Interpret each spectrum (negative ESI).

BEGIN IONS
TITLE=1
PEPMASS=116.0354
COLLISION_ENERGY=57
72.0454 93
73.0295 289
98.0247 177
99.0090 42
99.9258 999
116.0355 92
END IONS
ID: Ion formula C4H6NO3-; adduct and structure open. Some main peaks are unassigned, so the spectrum may be mixed. The spectrum may be mixed. Elutes at 9.1 min.

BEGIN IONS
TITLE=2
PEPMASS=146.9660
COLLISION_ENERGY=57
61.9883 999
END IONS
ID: Likely inorganic or metal-containing ion. A better scan would help confirm this. Estimated probability 0.78. Elutes at 9.1 min.

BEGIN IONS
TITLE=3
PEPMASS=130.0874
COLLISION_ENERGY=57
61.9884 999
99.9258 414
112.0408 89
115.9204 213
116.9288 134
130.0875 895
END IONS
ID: Best ion formula, uncertain: C6H12NO2-. Some main peaks are unassigned, so the spectrum may be mixed. The spectrum may be mixed. Elutes at 9.1 min.

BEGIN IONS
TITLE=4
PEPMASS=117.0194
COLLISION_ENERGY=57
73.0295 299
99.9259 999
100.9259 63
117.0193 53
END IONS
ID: [M-H]- of C4H6O4, probably Succinic acid, O=C(O)CCC(=O)O. The spectrum may be mixed. Elutes at 9.1 min.

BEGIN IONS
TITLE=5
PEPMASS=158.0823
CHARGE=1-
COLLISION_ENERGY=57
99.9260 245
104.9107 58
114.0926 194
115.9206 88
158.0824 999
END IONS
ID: Likely formula C7H13NO3 ([M-H]-, ion C7H12NO3-). Elutes at 9.2 min.

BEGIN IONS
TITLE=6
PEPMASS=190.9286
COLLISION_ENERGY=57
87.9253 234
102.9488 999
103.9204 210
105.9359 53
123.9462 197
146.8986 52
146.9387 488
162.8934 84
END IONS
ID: Likely inorganic or metal-containing ion. Estimated probability 0.80. Elutes at 9.2 min.

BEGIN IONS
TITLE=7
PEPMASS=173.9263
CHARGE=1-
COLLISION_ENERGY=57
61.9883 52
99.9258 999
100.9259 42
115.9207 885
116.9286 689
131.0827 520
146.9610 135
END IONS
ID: Likely metal adduct ion. Estimated probability 0.86. Elutes at 9.2 min.

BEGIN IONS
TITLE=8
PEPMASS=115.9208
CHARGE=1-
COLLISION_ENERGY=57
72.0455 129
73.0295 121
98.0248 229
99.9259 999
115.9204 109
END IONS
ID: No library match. No formula scored well. Elutes at 9.2 min.

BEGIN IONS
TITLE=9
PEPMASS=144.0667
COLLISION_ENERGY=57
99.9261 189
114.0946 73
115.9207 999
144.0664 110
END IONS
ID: Best ion formula, uncertain: C6H10NO3-. A better scan would help confirm this. Some main peaks are unassigned, so the spectrum may be mixed. Elutes at 9.2 min.

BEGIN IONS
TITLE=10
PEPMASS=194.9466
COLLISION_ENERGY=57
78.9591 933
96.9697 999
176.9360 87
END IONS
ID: Likely inorganic or metal-containing ion. Estimated probability 0.80. Elutes at 9.2 min.

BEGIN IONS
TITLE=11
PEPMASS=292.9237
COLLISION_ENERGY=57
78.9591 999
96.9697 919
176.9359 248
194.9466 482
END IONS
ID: Likely inorganic or metal-containing ion. Estimated probability 0.80. Elutes at 9.2 min.

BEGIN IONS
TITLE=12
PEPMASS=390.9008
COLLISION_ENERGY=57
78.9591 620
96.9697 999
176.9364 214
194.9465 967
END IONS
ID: Likely inorganic or metal-containing ion. Estimated probability 0.80. Elutes at 9.2 min.

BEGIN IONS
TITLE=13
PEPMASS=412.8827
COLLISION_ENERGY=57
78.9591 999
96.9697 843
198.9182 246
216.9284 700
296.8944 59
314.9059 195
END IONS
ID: Likely inorganic or metal-containing ion. Estimated probability 0.80. Elutes at 9.2 min.

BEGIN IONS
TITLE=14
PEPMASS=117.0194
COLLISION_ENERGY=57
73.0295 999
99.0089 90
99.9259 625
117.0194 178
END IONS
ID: [M-H]- of C4H6O4, probably Succinic acid, O=C(O)CCC(=O)O. Estimated probability 0.75. Elutes at 9.2 min.
Ranked candidates for C4H6O4 [M-H]-: 0.75 Succinic acid, O=C(O)CCC(=O)O; 0.25 none of these
Annotated peaks: 117.0194 = C4H5O4- precursor; 99.0089 = C4H3O3- (loss of H2O); 73.0295 = C3H5O2- (loss of CO2)

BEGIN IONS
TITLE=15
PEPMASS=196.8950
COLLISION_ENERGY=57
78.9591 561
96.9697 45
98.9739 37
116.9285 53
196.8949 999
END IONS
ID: Likely inorganic or metal-containing ion. Estimated probability 0.80. Elutes at 9.3 min.

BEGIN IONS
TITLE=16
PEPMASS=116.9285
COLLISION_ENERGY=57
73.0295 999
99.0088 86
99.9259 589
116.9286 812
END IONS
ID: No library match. No formula scored well. The spectrum may be mixed. Elutes at 9.3 min.

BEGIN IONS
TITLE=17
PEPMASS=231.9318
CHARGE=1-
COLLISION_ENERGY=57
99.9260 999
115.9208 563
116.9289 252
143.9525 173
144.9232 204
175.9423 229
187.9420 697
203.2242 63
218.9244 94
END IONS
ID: Likely inorganic or metal-containing ion. Estimated probability 0.80. Elutes at 9.3 min.

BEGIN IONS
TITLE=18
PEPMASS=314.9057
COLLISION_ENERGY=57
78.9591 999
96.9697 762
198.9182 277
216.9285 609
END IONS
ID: Likely inorganic or metal-containing ion. Estimated probability 0.80. Elutes at 9.3 min.

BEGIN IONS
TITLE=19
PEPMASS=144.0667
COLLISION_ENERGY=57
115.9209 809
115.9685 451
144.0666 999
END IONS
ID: Ion formula C6H10NO3-; adduct and structure open. A better scan would help confirm this. Elutes at 9.3 min.

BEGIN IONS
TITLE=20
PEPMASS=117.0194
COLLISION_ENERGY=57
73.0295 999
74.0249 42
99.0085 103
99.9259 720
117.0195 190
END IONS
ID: [M-H]- of C4H6O4, probably Succinic acid, O=C(O)CCC(=O)O. Estimated probability 0.75. Elutes at 9.3 min.
Ranked candidates for C4H6O4 [M-H]-: 0.75 Succinic acid, O=C(O)CCC(=O)O; 0.25 none of these
Annotated peaks: 117.0195 = C4H5O4- precursor; 99.0085 = C4H3O3- (loss of H2O); 73.0295 = C3H5O2- (loss of CO2)

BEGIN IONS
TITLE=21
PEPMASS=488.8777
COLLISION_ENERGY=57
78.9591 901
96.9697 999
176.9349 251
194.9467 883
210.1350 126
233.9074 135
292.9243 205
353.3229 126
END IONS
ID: Likely inorganic or metal-containing ion. Estimated probability 0.80. Elutes at 9.3 min.

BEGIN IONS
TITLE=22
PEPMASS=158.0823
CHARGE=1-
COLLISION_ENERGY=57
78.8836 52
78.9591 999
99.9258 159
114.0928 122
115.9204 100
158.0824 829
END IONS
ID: Best ion formula, uncertain: C7H12NO3-. Some main peaks are unassigned, so the spectrum may be mixed. Elutes at 9.3 min.

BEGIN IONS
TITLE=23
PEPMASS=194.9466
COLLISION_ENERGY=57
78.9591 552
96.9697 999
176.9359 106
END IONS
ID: Likely inorganic or metal-containing ion. Estimated probability 0.80. Elutes at 9.3 min.

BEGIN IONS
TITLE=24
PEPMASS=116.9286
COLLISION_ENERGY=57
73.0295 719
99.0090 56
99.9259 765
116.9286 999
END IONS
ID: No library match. No formula scored well. The spectrum may be mixed. Elutes at 9.4 min.

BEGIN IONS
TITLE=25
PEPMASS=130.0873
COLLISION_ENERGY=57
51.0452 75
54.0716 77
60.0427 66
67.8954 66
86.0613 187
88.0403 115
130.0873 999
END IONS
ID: Best ion formula, uncertain: C6H12NO2-. Estimated probability 0.79. Elutes at 9.4 min.
Annotated peaks: 130.0873 = C6H12NO2- precursor; 88.0403 = C3H6NO2- (loss of C3H6); 86.0613 = C4H8NO- (loss of C2H4O)

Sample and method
Species named by the depositors: Eggerthella lenta
Acquired on: Thermo Q Exactive HF hybrid Orbitrap
Sample: strain: c; chromatography: HILIC; ACQUITY UPLC BEH Amide (150 x 2.1mm,1.7um); arg group: R; sample: R_c_TP3i_3; time point: TP3; material: Bacterial culture supernatant
Title: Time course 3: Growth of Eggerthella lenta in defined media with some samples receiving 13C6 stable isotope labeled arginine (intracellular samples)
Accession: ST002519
